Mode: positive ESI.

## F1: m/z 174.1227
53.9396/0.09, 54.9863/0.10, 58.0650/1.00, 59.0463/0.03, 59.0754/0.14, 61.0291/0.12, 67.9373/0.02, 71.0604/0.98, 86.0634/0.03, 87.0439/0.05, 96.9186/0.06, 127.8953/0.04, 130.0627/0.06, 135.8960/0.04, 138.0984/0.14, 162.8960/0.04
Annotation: Formula candidates: C7H16N3O2+, score 0.12. Fragments with one fitting formula: 71.0604 C3H7N2+, 61.0291 C2H5O2+, 58.0650 C3H8N+. RT 3 s.

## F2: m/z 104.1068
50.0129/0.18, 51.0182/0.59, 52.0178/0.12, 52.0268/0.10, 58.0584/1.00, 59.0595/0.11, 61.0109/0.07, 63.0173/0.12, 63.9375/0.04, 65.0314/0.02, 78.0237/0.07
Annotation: Ion formula probably C5H14NO+. A better scan would help confirm this. Much of the strong signal is not assigned to this ion. RT 20 s.

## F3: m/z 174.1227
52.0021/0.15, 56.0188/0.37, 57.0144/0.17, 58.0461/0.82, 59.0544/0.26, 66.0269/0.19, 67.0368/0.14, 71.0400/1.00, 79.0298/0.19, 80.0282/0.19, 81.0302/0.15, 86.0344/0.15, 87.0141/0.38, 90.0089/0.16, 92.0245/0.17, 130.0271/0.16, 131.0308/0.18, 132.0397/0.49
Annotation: Ion formula probably C7H16N3O2+. A better scan would help confirm this. Much of the strong signal is not assigned to this ion. RT 18 s.

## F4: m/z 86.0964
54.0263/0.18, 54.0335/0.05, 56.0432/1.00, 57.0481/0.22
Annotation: Ion formula probably C5H12N+. Much of the strong signal is not assigned to this ion. RT 20 s.

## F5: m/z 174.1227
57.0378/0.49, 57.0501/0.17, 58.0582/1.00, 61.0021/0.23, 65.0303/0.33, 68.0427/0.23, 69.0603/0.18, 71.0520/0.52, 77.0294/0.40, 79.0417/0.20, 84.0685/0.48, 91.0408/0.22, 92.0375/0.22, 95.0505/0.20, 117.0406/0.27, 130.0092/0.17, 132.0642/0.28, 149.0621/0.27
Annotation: Ion formula probably C7H16N3O2+. A better scan would help confirm this. Much of the strong signal is not assigned to this ion. RT 20 s.

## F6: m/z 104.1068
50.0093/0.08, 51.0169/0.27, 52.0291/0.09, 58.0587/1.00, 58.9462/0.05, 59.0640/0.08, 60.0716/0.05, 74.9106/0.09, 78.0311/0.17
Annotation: Ion formula probably C5H14NO+. A better scan would help confirm this. Much of the strong signal is not assigned to this ion. RT 19 s.

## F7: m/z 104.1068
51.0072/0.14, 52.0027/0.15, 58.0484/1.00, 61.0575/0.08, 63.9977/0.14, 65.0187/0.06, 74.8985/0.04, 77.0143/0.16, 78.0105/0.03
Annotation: Ion formula probably C5H14NO+. A better scan would help confirm this. Much of the strong signal is not assigned to this ion. RT 19 s.

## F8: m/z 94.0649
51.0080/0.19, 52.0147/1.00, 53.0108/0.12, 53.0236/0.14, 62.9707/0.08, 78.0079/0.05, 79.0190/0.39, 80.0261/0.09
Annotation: Composition C6H8N+; not identified further. Much of the strong signal is not assigned to this ion. RT 19 s.

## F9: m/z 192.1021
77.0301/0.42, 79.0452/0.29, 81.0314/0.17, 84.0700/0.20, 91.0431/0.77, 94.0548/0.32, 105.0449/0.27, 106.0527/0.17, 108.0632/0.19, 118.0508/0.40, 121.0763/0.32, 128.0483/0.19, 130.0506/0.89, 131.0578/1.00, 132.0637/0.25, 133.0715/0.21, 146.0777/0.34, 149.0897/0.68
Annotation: Composition C11H14NO2+; not identified further. A better scan would help confirm this. Much of the strong signal is not assigned to this ion. RT 20 s.

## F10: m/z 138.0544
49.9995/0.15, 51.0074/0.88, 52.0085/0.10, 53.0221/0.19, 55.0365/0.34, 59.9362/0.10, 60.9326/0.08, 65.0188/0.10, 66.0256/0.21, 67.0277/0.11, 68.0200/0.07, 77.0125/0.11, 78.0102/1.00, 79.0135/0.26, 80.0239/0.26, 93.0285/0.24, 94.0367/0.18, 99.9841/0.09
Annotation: Composition C7H8NO2+; not identified further. Much of the strong signal is not assigned to this ion. RT 18 s.

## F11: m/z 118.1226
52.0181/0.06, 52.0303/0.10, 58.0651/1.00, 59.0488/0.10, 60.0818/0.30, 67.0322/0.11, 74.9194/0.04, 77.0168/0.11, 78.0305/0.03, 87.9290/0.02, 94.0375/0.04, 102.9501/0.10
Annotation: C6H16NO+; most likely C6H15NO as [M+H]+. No structure assigned. RT 17 s.
Peaks:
- 58.0651 C3H8N+ (loss of C3H8O)
- 59.0488 C3H7O+ (loss of C3H9N)
- 60.0818 C3H10N+ (loss of C3H6O)

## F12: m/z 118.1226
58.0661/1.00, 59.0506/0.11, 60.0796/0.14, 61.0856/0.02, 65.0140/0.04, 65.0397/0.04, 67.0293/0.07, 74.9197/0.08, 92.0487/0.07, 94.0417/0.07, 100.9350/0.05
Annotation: C6H16NO+; most likely C6H15NO as [M+H]+. No structure assigned. A better scan would help confirm this. RT 17 s.
Chance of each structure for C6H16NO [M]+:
- 0.17 2-methylcholine, CC(O)C[N+](C)(C)C
- 0.83 none of these
Peaks:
- 58.0661 C3H8N+ (loss of C3H8O)
- 60.0796 C3H10N+ (loss of C3H6O)

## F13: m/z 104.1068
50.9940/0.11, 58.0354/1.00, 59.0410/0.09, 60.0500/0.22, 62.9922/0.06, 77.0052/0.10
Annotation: Composition C5H14NO+; not identified further. A better scan would help confirm this. Much of the strong signal is not assigned to this ion. RT 18 s.

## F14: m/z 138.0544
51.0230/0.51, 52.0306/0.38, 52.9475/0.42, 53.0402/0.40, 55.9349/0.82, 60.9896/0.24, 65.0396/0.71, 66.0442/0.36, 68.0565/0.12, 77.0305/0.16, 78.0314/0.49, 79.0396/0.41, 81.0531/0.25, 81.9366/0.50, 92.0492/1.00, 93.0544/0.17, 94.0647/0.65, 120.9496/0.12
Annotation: Composition C7H8NO2+; not identified further. A better scan would help confirm this. Much of the strong signal is not assigned to this ion. RT 3 s.

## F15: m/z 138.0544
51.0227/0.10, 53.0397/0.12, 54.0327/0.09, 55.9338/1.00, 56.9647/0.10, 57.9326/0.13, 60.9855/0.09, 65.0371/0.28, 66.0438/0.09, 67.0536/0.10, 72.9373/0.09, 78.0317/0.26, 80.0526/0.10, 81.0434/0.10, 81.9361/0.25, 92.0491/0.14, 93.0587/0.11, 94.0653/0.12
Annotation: Composition C7H8NO2+; not identified further. Much of the strong signal is not assigned to this ion. RT 14 s.

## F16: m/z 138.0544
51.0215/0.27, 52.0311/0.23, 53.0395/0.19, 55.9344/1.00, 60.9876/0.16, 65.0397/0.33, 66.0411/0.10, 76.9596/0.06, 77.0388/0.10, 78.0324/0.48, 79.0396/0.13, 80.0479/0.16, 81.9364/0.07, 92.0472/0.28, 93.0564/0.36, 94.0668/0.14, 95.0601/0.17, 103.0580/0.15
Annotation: Composition C7H8NO2+; not identified further. RT 7 s.

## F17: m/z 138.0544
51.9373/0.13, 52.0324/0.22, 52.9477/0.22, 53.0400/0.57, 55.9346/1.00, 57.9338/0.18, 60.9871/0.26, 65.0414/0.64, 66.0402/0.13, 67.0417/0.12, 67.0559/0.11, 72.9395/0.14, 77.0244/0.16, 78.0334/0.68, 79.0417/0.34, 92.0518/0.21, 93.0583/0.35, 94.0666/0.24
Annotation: Composition C7H8NO2+; not identified further. A better scan would help confirm this. Much of the strong signal is not assigned to this ion. RT 13 s.

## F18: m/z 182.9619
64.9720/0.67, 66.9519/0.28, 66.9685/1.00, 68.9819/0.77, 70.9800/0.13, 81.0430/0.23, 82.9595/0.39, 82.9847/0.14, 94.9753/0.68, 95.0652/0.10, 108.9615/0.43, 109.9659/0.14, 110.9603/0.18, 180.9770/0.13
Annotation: Likely inorganic or metal-containing ion. A better scan would help confirm this. RT 15 s.

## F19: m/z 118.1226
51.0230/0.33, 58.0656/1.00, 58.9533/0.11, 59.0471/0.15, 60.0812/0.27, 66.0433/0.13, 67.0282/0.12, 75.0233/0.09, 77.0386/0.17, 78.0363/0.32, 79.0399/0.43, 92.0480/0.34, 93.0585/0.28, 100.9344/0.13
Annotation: Composition C6H16NO+; not identified further. Much of the strong signal is not assigned to this ion. RT 18 s.

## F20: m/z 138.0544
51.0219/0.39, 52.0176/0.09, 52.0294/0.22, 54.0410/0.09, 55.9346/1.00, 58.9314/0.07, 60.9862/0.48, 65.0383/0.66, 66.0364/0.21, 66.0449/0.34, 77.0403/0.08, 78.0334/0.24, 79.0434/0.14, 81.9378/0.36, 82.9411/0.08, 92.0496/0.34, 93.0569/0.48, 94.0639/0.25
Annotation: Composition C7H8NO2+; not identified further. Class: Pyridines and derivatives. RT 9 s.
Peaks:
- 51.0219 C4H3+ (loss of C3H5NO2)
- 52.0176 C3H2N+ (loss of C4H6O2)
- 65.0383 C5H5+ (loss of C2H3NO2)
- 78.0334 C5H4N+ (loss of C2H4O2)
- 92.0496 C6H6N+ (loss of CH2O2)
- 94.0639 C6H8N+ (loss of CO2)

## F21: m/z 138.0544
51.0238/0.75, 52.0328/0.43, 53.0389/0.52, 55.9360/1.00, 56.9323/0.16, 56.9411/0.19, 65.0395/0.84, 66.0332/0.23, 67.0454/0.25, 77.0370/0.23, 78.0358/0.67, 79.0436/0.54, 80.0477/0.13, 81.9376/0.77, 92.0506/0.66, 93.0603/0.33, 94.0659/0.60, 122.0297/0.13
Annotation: Composition C7H8NO2+; not identified further. Much of the strong signal is not assigned to this ion. RT 4 s.

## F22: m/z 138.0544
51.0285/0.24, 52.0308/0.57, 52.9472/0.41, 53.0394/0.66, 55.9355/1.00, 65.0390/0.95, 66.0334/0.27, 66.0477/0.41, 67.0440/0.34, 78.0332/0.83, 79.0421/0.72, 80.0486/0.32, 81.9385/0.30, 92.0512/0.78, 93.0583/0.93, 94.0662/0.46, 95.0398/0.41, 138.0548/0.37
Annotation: Composition C7H8NO2+; not identified further. Class: Pyridines and derivatives. RT 11 s.
Peaks:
- 53.0394 C4H5+ (loss of C3H3NO2)
- 65.0390 C5H5+ (loss of C2H3NO2)
- 66.0334 C4H4N+ (loss of C3H4O2)
- 78.0332 C5H4N+ (loss of C2H4O2)
- 80.0486 C5H6N+ (loss of C2H2O2)
- 94.0662 C6H8N+ (loss of CO2)
- 138.0548 C7H8NO2+ (precursor)

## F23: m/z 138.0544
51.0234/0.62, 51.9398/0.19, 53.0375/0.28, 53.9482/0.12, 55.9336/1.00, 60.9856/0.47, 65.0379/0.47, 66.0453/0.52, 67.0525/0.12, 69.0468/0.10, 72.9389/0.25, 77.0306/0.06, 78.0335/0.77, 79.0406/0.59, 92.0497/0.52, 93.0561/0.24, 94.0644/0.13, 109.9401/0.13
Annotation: Composition C7H8NO2+; not identified further. Class: Pyridines and derivatives. RT 7 s.
Peaks:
- 51.0234 C4H3+ (loss of C3H5NO2)
- 53.0375 C4H5+ (loss of C3H3NO2)
- 65.0379 C5H5+ (loss of C2H3NO2)
- 78.0335 C5H4N+ (loss of C2H4O2)
- 92.0497 C6H6N+ (loss of CH2O2)
- 94.0644 C6H8N+ (loss of CO2)

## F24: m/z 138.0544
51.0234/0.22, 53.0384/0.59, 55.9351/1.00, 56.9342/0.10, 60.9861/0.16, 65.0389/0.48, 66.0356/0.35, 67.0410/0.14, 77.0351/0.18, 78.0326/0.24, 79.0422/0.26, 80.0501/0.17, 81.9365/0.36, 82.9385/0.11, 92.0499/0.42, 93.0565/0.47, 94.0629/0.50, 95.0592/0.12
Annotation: Composition C7H8NO2+; not identified further. RT 5 s.

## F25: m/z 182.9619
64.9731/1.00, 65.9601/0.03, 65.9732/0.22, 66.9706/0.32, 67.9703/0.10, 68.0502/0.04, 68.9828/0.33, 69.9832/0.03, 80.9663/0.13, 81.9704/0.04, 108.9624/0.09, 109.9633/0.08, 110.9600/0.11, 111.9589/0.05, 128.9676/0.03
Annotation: Likely inorganic or metal-containing ion. RT 15 s.

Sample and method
Study organism: Marine sponges, algae and tunicates
Study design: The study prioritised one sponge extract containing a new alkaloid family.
Extract: n-BuOH partition of EtOH extract
Method: UPLC-QTOF MS/MS, Agilent 6545
Material: marine sponge n-BuOH extract
Title: Marine Specimens Lab
Repository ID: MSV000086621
